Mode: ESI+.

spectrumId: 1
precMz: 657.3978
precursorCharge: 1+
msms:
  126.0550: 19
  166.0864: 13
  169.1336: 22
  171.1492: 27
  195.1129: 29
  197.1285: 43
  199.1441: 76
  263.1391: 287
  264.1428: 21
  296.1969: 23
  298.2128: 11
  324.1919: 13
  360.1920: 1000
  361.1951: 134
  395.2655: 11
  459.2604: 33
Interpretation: Likely CC(C)C(N)C(=O)NC(C(=O)NC(C(=O)N1CCCC1C(=O)N1CCCC1C(=O)NC(Cc1ccccc1)C(=O)O)C(C)C)C(C)C or a close isomer (C34H52N6O7, [M+H]+). Likely class: Polypeptides. Retention time: 3.5 min.
Peak formulas, by exact mass: m/z 360.1920 C19H26N3O4+ | m/z 263.1391 C14H19N2O3+ | m/z 199.1441 C10H19N2O2+ | m/z 197.1285 C10H17N2O2+
Chance of each structure for C34H52N6O7 [M+H]+: 0.72 CC(C)C(N)C(=O)NC(C(=O)NC(C(=O)N1CCCC1C(=O)N1CCCC1C(=O)NC(Cc1ccccc1)C(=O)O)C(C)C)C(C)C | 0.28 other

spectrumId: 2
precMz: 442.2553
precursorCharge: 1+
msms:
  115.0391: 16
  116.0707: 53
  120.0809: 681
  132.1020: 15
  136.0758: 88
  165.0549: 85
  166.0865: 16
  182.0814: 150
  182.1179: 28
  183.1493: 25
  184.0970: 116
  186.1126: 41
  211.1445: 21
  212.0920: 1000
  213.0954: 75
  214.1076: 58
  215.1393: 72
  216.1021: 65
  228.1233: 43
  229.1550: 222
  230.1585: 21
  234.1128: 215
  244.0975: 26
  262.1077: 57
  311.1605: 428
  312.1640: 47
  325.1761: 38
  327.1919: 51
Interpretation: C21H36N3O7+; most likely C21H35N3O7 as [M+H]+. No structure assigned. Retention time: 3.5 min.
Peak formulas, by exact mass: m/z 327.1919 C16H27N2O5+ | m/z 311.1605 C15H23N2O5+ | m/z 234.1128 C13H16NO3+ | m/z 229.1550 C11H21N2O3+ | m/z 228.1233 C11H18NO4+ | m/z 216.1021 C13H14NO2+ | m/z 215.1393 C10H19N2O3+ | m/z 214.1076 C10H16NO4+ | m/z 212.0920 C10H14NO4+ | m/z 186.1126 C9H16NO3+ | m/z 184.0970 C9H14NO3+ | m/z 182.0814 C9H12NO3+ | m/z 165.0549 C9H9O3+ | m/z 116.0707 C5H10NO2+

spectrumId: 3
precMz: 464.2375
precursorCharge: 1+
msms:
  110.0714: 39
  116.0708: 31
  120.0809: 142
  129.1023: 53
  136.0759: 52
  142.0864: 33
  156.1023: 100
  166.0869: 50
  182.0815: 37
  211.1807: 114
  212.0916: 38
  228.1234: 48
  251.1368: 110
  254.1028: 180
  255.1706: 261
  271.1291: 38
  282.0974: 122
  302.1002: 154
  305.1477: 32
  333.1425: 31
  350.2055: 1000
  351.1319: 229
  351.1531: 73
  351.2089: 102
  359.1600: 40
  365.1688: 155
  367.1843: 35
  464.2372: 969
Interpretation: C21H35N3NaO7+; most likely C21H35N3O7 as [M+Na]+. No structure assigned. This scan alone may not settle the call. Retention time: 3.6 min.
Peak formulas, by exact mass: m/z 464.2372 C21H35N3NaO7+ (precursor) | m/z 365.1688 C16H26N2NaO6+ | m/z 351.1531 C15H24N2NaO6+ | m/z 350.2055 C16H29N3NaO4+ | m/z 302.1002 C14H17NNaO5+ | m/z 282.0974 C13H16NO6+ | m/z 255.1706 C13H23N2O3+ | m/z 254.1028 C12H16NO5+ | m/z 251.1368 C11H20N2NaO3+ | m/z 228.1234 C11H18NO4+ | m/z 211.1807 C12H23N2O+ | m/z 166.0869 C9H12NO2+ | m/z 156.1023 C8H14NO2+

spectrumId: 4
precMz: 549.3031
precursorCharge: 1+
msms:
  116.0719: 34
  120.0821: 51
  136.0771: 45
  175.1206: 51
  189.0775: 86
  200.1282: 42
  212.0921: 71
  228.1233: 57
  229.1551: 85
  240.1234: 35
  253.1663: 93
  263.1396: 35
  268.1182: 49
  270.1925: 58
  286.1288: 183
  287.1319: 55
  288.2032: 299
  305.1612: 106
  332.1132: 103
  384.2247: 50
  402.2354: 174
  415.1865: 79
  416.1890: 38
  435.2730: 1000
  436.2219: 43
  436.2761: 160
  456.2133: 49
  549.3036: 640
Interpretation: C26H41N6O7+; most likely C26H40N6O7 as [M+H]+. No structure assigned. Retention time: 3.6 min.
Peak formulas, by exact mass: m/z 549.3036 C26H41N6O7+ (precursor) | m/z 456.2133 C24H30N3O6+ | m/z 415.1865 C22H27N2O6+ | m/z 402.2354 C17H32N5O6+ | m/z 384.2247 C17H30N5O5+ | m/z 332.1132 C17H18NO6+ | m/z 305.1612 C15H21N4O3+ | m/z 288.2032 C12H26N5O3+ | m/z 286.1288 C13H20NO6+ | m/z 270.1925 C12H24N5O2+ | m/z 268.1182 C13H18NO5+ | m/z 253.1663 C12H21N4O2+ | m/z 229.1551 C11H21N2O3+ | m/z 228.1233 C11H18NO4+ | m/z 212.0921 C10H14NO4+ | m/z 200.1282 C10H18NO3+ | m/z 189.0775 C9H9N4O+

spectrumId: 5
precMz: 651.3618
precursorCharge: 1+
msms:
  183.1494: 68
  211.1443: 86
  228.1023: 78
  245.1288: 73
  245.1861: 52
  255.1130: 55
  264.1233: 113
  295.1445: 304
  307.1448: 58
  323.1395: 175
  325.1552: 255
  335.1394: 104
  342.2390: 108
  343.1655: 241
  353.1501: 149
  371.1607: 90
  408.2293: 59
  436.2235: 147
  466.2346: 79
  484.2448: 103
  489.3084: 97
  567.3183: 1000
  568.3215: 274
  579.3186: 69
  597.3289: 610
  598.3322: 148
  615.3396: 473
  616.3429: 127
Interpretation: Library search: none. No confident formula. Losses from the precursor: 2 H2O to 615.3396, 3 H2O to 597.3289. Retention time: 3.6 min.

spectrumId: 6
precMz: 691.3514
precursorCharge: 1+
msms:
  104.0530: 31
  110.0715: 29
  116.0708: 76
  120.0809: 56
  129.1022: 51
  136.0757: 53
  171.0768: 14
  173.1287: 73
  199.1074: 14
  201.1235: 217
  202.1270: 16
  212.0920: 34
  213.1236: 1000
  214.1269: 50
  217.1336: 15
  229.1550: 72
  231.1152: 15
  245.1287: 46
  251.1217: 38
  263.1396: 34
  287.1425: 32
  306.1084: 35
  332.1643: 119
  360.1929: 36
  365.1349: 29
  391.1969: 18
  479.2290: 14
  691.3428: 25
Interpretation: Best ion formula, uncertain: C33H51N6O8S+. Likely class: Polypeptides. Retention time: 3.6 min.
Peak formulas, by exact mass: m/z 691.3428 C33H51N6O8S+ (precursor) | m/z 245.1287 C14H17N2O2+ | m/z 229.1550 C11H21N2O3+ | m/z 213.1236 C10H17N2O3+ | m/z 201.1235 C9H17N2O3+ | m/z 173.1287 C8H17N2O2+ | m/z 116.0708 C5H10NO2+

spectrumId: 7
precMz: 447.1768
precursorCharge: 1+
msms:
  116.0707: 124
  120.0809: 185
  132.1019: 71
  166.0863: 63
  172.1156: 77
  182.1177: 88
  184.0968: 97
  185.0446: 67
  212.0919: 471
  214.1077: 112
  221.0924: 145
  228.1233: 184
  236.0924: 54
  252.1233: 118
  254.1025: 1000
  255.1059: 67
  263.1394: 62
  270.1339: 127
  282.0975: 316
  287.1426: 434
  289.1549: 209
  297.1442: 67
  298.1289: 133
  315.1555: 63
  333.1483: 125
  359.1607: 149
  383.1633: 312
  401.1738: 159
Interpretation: Probably not a sample metabolite as such: calcium adduct ion, CaC15H36N2O8Cl+. Retention time: 3.6 min.

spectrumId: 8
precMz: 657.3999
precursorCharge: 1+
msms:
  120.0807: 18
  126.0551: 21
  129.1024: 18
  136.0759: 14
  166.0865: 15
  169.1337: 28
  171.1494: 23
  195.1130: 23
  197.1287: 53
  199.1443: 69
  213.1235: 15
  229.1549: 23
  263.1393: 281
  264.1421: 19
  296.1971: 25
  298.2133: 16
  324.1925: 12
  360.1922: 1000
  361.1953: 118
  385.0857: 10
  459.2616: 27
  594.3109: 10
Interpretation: Likely CC(C)C(N)C(=O)NC(C(=O)NC(C(=O)N1CCCC1C(=O)N1CCCC1C(=O)NC(Cc1ccccc1)C(=O)O)C(C)C)C(C)C or a close isomer (C34H52N6O7, [M+H]+). Retention time: 3.7 min.
Peak formulas, by exact mass: m/z 360.1922 C19H26N3O4+ | m/z 263.1393 C14H19N2O3+ | m/z 199.1443 C10H19N2O2+ | m/z 197.1287 C10H17N2O2+
Chance of each structure for C34H52N6O7 [M+H]+: 0.72 CC(C)C(N)C(=O)NC(C(=O)NC(C(=O)N1CCCC1C(=O)N1CCCC1C(=O)NC(Cc1ccccc1)C(=O)O)C(C)C)C(C)C | 0.28 other

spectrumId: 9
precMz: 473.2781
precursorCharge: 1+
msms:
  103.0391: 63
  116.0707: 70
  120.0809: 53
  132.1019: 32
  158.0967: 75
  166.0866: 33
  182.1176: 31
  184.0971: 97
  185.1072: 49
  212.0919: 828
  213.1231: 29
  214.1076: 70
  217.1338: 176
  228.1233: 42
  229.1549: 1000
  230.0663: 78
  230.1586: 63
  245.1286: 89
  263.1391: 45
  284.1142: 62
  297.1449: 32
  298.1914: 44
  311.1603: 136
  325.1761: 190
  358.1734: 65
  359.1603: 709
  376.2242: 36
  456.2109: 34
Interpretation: Best ion formula, uncertain: C25H37N4O5+. This scan alone may not settle the call. Retention time: 3.7 min.
Peak formulas, by exact mass: m/z 359.1603 C19H23N2O5+ | m/z 325.1761 C16H25N2O5+ | m/z 311.1603 C15H23N2O5+ | m/z 298.1914 C18H24N3O+ | m/z 263.1391 C14H19N2O3+ | m/z 245.1286 C14H17N2O2+ | m/z 229.1549 C11H21N2O3+ | m/z 228.1233 C11H18NO4+ | m/z 217.1338 C13H17N2O+ | m/z 214.1076 C10H16NO4+ | m/z 212.0919 C10H14NO4+ | m/z 185.1072 C12H13N2+ | m/z 184.0971 C9H14NO3+ | m/z 158.0967 C11H12N+ | m/z 116.0707 C5H10NO2+ | m/z 103.0391 C4H7O3+

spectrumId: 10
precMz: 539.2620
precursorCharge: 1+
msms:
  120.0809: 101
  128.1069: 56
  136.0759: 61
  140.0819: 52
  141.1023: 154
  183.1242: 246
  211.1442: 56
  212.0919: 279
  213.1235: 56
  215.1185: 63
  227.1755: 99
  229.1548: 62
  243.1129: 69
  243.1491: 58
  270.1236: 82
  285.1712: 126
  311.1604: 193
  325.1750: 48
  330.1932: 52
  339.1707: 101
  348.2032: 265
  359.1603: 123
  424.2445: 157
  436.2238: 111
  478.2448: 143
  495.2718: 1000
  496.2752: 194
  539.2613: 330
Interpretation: C27H35N6O6+; most likely C27H34N6O6 as [M+H]+. No structure assigned. Retention time: 3.7 min.
Peak formulas, by exact mass: m/z 539.2613 C27H35N6O6+ (precursor) | m/z 495.2718 C26H35N6O4+ | m/z 478.2448 C26H32N5O4+ | m/z 436.2238 C25H30N3O4+ | m/z 359.1603 C19H23N2O5+ | m/z 348.2032 C17H26N5O3+ | m/z 339.1707 C20H23N2O3+ | m/z 330.1932 C17H24N5O2+ | m/z 311.1604 C15H23N2O5+ | m/z 285.1712 C16H21N4O+ | m/z 270.1236 C15H16N3O2+ | m/z 243.1491 C15H19N2O+ | m/z 243.1129 C14H15N2O2+ | m/z 229.1548 C11H21N2O3+ | m/z 227.1755 C12H23N2O2+ | m/z 215.1185 C13H15N2O+ | m/z 213.1235 C10H17N2O3+ | m/z 212.0919 C10H14NO4+ | m/z 211.1442 C11H19N2O2+ | m/z 183.1242 C8H15N4O+ | m/z 141.1023 C7H13N2O+ | m/z 140.0819 C6H10N3O+ | m/z 128.1069 C7H14NO+

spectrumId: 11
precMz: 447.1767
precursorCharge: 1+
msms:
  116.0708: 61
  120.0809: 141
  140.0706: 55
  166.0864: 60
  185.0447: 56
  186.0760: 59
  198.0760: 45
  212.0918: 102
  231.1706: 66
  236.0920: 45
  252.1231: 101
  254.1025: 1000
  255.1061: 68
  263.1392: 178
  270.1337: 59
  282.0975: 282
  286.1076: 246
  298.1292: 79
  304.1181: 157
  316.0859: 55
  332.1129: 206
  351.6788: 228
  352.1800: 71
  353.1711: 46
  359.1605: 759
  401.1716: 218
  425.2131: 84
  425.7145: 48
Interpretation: Best ion formula, uncertain: C22H27N2O8+. This scan alone may not settle the call. Retention time: 3.7 min.
Peak formulas, by exact mass: m/z 401.1716 C21H25N2O6+ | m/z 359.1605 C19H23N2O5+ | m/z 332.1129 C17H18NO6+ | m/z 304.1181 C16H18NO5+ | m/z 298.1292 C14H20NO6+ | m/z 286.1076 C16H16NO4+ | m/z 282.0975 C13H16NO6+ | m/z 270.1337 C13H20NO5+ | m/z 263.1392 C14H19N2O3+ | m/z 254.1025 C12H16NO5+ | m/z 252.1231 C13H18NO4+ | m/z 236.0920 C12H14NO4+ | m/z 212.0918 C10H14NO4+ | m/z 198.0760 C9H12NO4+ | m/z 186.0760 C8H12NO4+ | m/z 185.0447 C8H9O5+ | m/z 166.0864 C9H12NO2+ | m/z 140.0706 C7H10NO2+ | m/z 116.0708 C5H10NO2+

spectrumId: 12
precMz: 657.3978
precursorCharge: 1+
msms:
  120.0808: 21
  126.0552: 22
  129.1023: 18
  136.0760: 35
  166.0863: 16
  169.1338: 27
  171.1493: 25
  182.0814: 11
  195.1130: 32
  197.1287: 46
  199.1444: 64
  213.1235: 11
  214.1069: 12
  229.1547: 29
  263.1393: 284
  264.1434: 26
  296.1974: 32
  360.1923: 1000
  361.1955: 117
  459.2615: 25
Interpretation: Likely CC(C)C(N)C(=O)NC(C(=O)NC(C(=O)N1CCCC1C(=O)N1CCCC1C(=O)NC(Cc1ccccc1)C(=O)O)C(C)C)C(C)C or a close isomer (C34H52N6O7, [M+H]+). Likely class: Polypeptides. Retention time: 3.8 min.
Peak formulas, by exact mass: m/z 360.1923 C19H26N3O4+ | m/z 263.1393 C14H19N2O3+ | m/z 199.1444 C10H19N2O2+ | m/z 197.1287 C10H17N2O2+
Chance of each structure for C34H52N6O7 [M+H]+: 0.72 CC(C)C(N)C(=O)NC(C(=O)NC(C(=O)N1CCCC1C(=O)N1CCCC1C(=O)NC(Cc1ccccc1)C(=O)O)C(C)C)C(C)C | 0.28 other

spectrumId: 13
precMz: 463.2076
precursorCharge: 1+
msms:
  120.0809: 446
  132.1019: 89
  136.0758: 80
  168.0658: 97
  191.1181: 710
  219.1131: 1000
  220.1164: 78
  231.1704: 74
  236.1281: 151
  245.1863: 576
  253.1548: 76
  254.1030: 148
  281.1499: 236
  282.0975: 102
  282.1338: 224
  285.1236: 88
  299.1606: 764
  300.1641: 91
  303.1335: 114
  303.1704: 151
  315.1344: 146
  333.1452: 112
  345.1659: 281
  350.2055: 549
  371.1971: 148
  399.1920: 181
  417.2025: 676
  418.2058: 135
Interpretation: Best ion formula, uncertain: C23H31N2O8+. Retention time: 3.8 min.
Peak formulas, by exact mass: m/z 417.2025 C22H29N2O6+ | m/z 399.1920 C22H27N2O5+ | m/z 371.1971 C21H27N2O4+ | m/z 345.1659 C15H25N2O7+ | m/z 333.1452 C17H21N2O5+ | m/z 315.1344 C17H19N2O4+ | m/z 303.1704 C17H23N2O3+ | m/z 303.1335 C16H19N2O4+ | m/z 299.1606 C14H23N2O5+ | m/z 285.1236 C16H17N2O3+ | m/z 282.1338 C14H20NO5+ | m/z 282.0975 C13H16NO6+ | m/z 281.1499 C14H21N2O4+ | m/z 254.1030 C12H16NO5+ | m/z 253.1548 C13H21N2O3+ | m/z 245.1863 C12H25N2O3+ | m/z 236.1281 C13H18NO3+ | m/z 231.1704 C11H23N2O3+ | m/z 219.1131 C12H15N2O2+ | m/z 191.1181 C11H15N2O+ | m/z 168.0658 C8H10NO3+ | m/z 132.1019 C6H14NO2+

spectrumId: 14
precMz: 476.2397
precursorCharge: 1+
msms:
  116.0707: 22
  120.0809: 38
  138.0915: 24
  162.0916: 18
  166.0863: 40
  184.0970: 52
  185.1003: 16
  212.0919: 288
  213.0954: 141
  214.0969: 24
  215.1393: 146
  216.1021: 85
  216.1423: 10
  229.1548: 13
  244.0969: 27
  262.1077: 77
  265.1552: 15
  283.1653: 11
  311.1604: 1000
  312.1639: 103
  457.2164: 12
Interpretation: Best ion formula, uncertain: C24H34N3O7+. Retention time: 3.8 min.
Peak formulas, by exact mass: m/z 311.1604 C15H23N2O5+ | m/z 262.1077 C14H16NO4+ | m/z 216.1021 C13H14NO2+ | m/z 215.1393 C10H19N2O3+ | m/z 212.0919 C10H14NO4+ | m/z 184.0970 C9H14NO3+

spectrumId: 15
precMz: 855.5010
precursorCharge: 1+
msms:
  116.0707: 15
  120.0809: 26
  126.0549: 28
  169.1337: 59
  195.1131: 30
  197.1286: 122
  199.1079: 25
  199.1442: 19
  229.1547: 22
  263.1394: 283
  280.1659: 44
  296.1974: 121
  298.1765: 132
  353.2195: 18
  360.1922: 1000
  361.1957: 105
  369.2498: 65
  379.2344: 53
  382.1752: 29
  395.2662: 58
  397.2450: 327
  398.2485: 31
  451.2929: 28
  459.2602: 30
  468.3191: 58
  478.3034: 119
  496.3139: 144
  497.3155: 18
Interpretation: Tentatively CC(C)C(NC(=O)C(NC(=O)C1CCCN1C(=O)C(N)C(C)O)C(C)C)C(=O)NC(C(=O)N1CCCC1C(=O)N1CCCC1C(=O)NC(Cc1ccccc1)C(=O)O)C(C)C or a related isomer (C43H66N8O10, [M+H]+). Likely class: Polypeptides. Retention time: 3.8 min.
Peak formulas, by exact mass: m/z 298.1765 C14H24N3O4+ | m/z 296.1974 C15H26N3O3+ | m/z 280.1659 C14H22N3O3+ | m/z 263.1394 C14H19N2O3+ | m/z 197.1286 C10H17N2O2+ | m/z 169.1337 C9H17N2O+
Chance of each structure for C43H66N8O10 [M+H]+: 0.62 CC(C)C(NC(=O)C(NC(=O)C1CCCN1C(=O)C(N)C(C)O)C(C)C)C(=O)NC(C(=O)N1CCCC1C(=O)N1CCCC1C(=O)NC(Cc1ccccc1)C(=O)O)C(C)C | 0.38 other

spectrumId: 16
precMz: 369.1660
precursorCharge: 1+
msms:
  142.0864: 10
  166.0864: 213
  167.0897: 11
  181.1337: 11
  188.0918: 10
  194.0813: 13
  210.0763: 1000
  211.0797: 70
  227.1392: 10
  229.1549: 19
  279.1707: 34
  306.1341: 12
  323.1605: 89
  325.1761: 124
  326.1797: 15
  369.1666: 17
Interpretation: C17H25N2O7+; most likely C17H24N2O7 as [M+H]+. No structure assigned. Retention time: 3.9 min.
Peak formulas, by exact mass: m/z 369.1666 C17H25N2O7+ (precursor) | m/z 325.1761 C16H25N2O5+ | m/z 323.1605 C16H23N2O5+ | m/z 210.0763 C10H12NO4+ | m/z 166.0864 C9H12NO2+

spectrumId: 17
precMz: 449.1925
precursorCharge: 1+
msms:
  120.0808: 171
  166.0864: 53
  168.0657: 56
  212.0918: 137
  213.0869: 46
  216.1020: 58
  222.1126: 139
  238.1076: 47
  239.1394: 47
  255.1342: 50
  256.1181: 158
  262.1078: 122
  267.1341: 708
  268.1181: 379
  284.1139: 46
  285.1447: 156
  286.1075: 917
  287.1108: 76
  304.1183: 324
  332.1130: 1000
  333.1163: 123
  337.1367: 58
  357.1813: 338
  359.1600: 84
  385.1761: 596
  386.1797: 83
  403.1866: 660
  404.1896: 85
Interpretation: C22H29N2O8+; most likely C22H28N2O8 as [M+H]+. No structure assigned. Likely class: Carboxylic acids and derivatives. Retention time: 3.9 min.
Peak formulas, by exact mass: m/z 403.1866 C21H27N2O6+ | m/z 385.1761 C21H25N2O5+ | m/z 359.1600 C19H23N2O5+ | m/z 357.1813 C20H25N2O4+ | m/z 332.1130 C17H18NO6+ | m/z 304.1183 C16H18NO5+ | m/z 286.1075 C16H16NO4+ | m/z 285.1447 C13H21N2O5+ | m/z 284.1139 C13H18NO6+ | m/z 268.1181 C13H18NO5+ | m/z 267.1341 C13H19N2O4+ | m/z 262.1078 C14H16NO4+ | m/z 256.1181 C12H18NO5+ | m/z 255.1342 C12H19N2O4+ | m/z 239.1394 C12H19N2O3+ | m/z 238.1076 C12H16NO4+ | m/z 222.1126 C12H16NO3+ | m/z 216.1020 C13H14NO2+ | m/z 213.0869 C9H13N2O4+ | m/z 212.0918 C10H14NO4+ | m/z 168.0657 C8H10NO3+ | m/z 166.0864 C9H12NO2+

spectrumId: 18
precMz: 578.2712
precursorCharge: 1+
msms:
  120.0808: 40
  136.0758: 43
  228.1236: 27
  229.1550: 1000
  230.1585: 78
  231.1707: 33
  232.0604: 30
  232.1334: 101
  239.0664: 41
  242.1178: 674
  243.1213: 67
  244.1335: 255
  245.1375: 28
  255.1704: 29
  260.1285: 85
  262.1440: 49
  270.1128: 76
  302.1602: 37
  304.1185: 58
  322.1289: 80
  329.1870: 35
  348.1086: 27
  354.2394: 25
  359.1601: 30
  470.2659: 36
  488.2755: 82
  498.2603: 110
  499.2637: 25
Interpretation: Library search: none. Ranked ion formulas (unconfirmed): C28H40N3O10+ (96% of fragment height). Retention time: 4.0 min.

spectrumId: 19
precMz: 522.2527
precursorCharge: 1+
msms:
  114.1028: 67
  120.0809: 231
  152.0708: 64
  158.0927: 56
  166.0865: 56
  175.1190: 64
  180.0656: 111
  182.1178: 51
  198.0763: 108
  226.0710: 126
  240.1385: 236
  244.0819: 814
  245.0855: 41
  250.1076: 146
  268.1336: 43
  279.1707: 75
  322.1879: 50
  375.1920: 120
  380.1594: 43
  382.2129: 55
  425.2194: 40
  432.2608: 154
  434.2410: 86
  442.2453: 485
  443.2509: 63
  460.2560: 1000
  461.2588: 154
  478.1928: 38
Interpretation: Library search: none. No confident formula. Fragments with one fitting formula: 158.0927 C6H12N3O2+, 152.0708 C8H10NO2+, 114.1028 C5H12N3+. Retention time: 4.0 min.

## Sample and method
Organism: Viridibacillus sp. OK051
Acquired on: Q Exactive
Material: culture supernatant
Method: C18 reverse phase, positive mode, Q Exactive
Medium: R2A
Extract: methanol-water (1:1)
Strain: Viridibacillus sp. OK051
Project: Populus trees 153 microbial isolates
